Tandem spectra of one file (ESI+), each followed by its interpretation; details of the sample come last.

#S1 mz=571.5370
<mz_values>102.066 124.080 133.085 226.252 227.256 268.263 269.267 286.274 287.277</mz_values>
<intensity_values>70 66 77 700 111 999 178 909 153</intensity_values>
Tentative composition C34H71N2O4+. Confidence 0.51. Retention time: 11.2 min.
Assigned peaks: 286.274 C17H36NO2+; 268.263 C17H34NO+; 226.252 C15H32N+

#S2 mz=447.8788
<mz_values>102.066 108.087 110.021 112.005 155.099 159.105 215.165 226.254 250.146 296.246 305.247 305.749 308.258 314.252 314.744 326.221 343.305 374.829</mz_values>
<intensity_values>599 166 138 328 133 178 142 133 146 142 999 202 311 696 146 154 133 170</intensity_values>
Unassigned. Retention time: 11.3 min.

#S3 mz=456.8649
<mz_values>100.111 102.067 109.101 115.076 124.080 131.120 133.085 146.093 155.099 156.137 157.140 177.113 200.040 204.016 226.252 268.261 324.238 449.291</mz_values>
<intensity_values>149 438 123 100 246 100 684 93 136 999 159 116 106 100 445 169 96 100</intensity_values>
By mass alone: 115.076 C6H11O2+, 100.111 C6H14N+. Retention time: 11.3 min.

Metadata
Sample origin: Photorhabdus or Xenorhabdus
Acquired on: impact
Preparation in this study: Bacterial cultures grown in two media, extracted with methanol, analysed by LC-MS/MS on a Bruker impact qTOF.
Method: Bruker impact qTOF LC-MS/MS
Material: bacterial culture extract
Extract: methanol
Title: PhotoXeno Thai screen
